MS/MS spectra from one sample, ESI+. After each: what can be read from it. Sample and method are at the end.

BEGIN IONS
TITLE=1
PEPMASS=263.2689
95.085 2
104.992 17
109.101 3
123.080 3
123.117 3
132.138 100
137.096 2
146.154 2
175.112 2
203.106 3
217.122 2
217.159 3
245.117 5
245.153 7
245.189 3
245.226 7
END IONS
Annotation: Tentative composition C14H35N2O2+. Estimated probability 0.74. RT = 9.0 min.
Assigned peaks: 132.138 = C7H18NO+

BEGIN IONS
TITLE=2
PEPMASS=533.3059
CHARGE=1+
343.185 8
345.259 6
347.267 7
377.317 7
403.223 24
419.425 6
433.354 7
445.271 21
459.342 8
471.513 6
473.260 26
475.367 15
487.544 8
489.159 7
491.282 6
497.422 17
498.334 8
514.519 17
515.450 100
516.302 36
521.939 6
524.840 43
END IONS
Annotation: Tentative composition C28H46NaO8+. A better scan would help confirm this. RT = 9.0 min

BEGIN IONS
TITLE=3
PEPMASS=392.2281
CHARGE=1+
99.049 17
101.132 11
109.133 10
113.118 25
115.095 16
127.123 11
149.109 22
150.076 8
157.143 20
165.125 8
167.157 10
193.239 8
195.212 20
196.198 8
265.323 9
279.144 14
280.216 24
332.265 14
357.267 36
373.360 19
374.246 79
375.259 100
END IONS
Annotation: Tentative composition C18H34NO8+. A better scan would help confirm this. RT = 9.1 min

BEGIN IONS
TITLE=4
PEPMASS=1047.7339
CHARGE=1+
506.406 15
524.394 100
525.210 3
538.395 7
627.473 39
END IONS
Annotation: Composition C52H109N2O14P2+; not identified further. A better scan would help confirm this. Much of the strong signal is not assigned to this ion. RT = 9.1 min

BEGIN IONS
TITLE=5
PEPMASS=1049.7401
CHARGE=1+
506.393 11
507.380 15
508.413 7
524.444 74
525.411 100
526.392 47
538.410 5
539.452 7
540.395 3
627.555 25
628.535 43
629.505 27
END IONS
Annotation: Composition C52H109N2O14P2+; not identified further. The selected precursor is its M+2 isotope peak. RT = 9.2 min

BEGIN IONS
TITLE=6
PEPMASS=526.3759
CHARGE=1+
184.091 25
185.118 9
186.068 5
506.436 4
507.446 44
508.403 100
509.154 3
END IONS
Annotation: Tentative composition C26H55NO7P+. The selected precursor is its M+2 isotope peak. RT = 9.2 min

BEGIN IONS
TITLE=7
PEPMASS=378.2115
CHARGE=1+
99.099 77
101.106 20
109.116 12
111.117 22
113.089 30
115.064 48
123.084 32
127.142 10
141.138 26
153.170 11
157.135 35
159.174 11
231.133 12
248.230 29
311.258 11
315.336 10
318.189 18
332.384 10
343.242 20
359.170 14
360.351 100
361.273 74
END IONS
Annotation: Low-mass fragments fit 159.174 C10H23O+, 141.138 C8H17N2+, 111.117 C8H15+. No confident formula. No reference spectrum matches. RT = 9.2 min

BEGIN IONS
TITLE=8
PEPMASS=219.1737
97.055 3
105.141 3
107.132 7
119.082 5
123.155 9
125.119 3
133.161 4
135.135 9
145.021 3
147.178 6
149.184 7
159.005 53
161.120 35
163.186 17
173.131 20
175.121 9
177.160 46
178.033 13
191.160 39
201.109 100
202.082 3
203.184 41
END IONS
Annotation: Composition C15H23O+; not identified further. A better scan would help confirm this. Much of the strong signal is not assigned to this ion. RT = 9.3 min

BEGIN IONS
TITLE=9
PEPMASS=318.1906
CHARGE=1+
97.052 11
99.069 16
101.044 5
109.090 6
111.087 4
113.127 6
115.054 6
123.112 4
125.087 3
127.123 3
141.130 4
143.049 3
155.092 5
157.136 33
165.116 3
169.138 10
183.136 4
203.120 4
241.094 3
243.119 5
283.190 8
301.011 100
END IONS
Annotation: Composition C15H28NO6+; not identified further. A better scan would help confirm this. Much of the strong signal is not assigned to this ion. RT = 9.4 min

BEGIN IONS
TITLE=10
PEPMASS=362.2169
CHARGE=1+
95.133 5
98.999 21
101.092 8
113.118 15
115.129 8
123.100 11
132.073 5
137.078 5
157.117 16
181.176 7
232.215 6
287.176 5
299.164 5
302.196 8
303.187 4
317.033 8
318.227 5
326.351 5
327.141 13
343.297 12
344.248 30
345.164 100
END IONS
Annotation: Composition C17H32NO7+; not identified further. A better scan would help confirm this. RT = 9.5 min

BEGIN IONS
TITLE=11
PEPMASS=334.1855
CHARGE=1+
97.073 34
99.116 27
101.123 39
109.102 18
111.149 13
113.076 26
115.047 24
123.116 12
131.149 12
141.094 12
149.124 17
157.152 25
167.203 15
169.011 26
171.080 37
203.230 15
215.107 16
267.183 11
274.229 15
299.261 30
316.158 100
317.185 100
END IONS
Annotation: Low-mass fragments fit 123.116 C9H15+, 109.102 C8H13+, 99.116 C7H15+. No confident formula. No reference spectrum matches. RT = 9.5 min

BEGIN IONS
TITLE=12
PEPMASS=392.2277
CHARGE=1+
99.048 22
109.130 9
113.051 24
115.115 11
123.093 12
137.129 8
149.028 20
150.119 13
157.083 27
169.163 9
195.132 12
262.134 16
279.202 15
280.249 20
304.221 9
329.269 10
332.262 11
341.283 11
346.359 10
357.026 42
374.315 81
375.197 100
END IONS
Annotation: Tentative composition C18H34NO8+. A better scan would help confirm this. RT = 9.5 min

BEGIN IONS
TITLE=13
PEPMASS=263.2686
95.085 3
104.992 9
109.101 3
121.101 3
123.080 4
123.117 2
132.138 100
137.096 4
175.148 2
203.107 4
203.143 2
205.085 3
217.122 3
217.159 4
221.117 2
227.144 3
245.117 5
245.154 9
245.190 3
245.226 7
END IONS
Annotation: Tentative composition C14H35N2O2+. Estimated probability 0.74. RT = 9.6 min.
Assigned peaks: 132.138 = C7H18NO+

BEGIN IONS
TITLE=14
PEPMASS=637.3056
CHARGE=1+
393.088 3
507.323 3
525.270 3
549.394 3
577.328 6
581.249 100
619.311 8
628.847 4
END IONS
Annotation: Tentative composition C33H51O8P2+. A better scan would help confirm this. RT = 9.8 min

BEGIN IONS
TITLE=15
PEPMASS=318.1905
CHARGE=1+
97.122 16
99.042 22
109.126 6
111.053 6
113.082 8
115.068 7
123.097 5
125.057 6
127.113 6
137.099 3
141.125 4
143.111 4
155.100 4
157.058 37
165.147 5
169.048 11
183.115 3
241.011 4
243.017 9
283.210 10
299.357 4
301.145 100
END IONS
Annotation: Composition C15H28NO6+; not identified further. A better scan would help confirm this. Much of the strong signal is not assigned to this ion. RT = 9.9 min

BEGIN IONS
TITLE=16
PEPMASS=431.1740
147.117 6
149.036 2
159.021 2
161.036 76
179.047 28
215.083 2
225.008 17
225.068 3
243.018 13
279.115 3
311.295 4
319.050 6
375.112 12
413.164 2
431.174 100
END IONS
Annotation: Tentative composition C20H33O6P2+. Estimated probability 0.52. RT = 10.0 min.
Chance of each structure for C20H32O6P2 [M+H]+: 18% COP1OCC2(CO1)COP(Oc1ccc(C(C)(C)C)cc1C(C)(C)C)OC2 (in silico); 82% none of these
Assigned peaks: 431.174 = C20H33O6P2+ (precursor); 375.112 = C16H25O6P2+ (C4H8 lost); 319.050 = C12H17O6P2+; 243.018 = C6H13O6P2+; 225.068 = C11H14O3P+; 225.008 = C6H11O5P2+; 161.036 = C6H10O3P+; 147.117 = C11H15+

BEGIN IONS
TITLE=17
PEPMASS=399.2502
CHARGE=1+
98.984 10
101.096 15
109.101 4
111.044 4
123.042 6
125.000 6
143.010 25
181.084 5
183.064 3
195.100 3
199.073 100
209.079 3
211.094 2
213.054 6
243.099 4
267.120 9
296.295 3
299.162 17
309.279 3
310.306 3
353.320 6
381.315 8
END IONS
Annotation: Likely Tri(butoxyethyl)phosphate, CCCCOCCOP(=O)(OCCOCCCC)OCCOCCCC (C18H39O7P, [M+H]+). Likely class: Organic phosphoric acids and derivatives. Estimated probability 0.89. RT = 10.0 min.
Chance of each structure for C18H39O7P [M+H]+: 89% Tri(butoxyethyl)phosphate, CCCCOCCOP(=O)(OCCOCCCC)OCCOCCCC; 11% none of these
Assigned peaks: 299.162 = C12H28O6P+; 243.099 = C8H20O6P+; 199.073 = C6H16O5P+; 143.010 = C2H8O5P+; 125.000 = C2H6O4P+; 101.096 = C6H13O+; 98.984 = H4O4P+

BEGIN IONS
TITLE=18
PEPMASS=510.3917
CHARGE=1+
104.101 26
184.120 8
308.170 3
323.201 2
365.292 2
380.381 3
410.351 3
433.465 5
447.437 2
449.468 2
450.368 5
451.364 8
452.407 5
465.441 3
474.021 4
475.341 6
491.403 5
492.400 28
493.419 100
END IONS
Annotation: Tentative composition C26H57NO6P+. A better scan would help confirm this. RT = 10.1 min

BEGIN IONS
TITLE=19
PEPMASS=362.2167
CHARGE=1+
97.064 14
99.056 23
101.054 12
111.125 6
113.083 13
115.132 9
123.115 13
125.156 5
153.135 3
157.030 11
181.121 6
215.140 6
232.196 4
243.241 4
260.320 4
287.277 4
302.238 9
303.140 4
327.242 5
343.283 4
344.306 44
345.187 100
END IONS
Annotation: Composition C17H32NO7+; not identified further. A better scan would help confirm this. RT = 10.2 min

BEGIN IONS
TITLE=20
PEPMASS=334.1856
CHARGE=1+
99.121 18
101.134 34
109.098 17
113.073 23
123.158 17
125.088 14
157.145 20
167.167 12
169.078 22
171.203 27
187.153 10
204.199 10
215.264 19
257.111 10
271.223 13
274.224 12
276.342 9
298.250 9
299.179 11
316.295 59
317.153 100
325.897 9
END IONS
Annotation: Composition C15H28NO7+; not identified further. A better scan would help confirm this. Much of the strong signal is not assigned to this ion. RT = 10.2 min

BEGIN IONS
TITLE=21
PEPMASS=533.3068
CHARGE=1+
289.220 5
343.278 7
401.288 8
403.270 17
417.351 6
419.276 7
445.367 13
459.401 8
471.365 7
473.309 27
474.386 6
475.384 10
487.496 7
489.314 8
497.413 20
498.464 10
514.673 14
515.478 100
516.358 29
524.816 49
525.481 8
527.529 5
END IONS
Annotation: Tentative composition C28H46NaO8+. A better scan would help confirm this. RT = 10.2 min

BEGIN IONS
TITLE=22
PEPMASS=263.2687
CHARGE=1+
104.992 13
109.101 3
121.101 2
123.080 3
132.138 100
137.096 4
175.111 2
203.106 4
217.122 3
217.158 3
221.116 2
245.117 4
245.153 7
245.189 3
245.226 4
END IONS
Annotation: Tentative composition C14H35N2O2+. Estimated probability 0.74. RT = 10.3 min.
Assigned peaks: 132.138 = C7H18NO+

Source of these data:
Organism or sample type: Homo sapiens
MS platform: LTQ Velos ETD
Clinical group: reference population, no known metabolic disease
Method: LC-MS/MS lipidomics positive mode
Material: blood plasma
Dataset: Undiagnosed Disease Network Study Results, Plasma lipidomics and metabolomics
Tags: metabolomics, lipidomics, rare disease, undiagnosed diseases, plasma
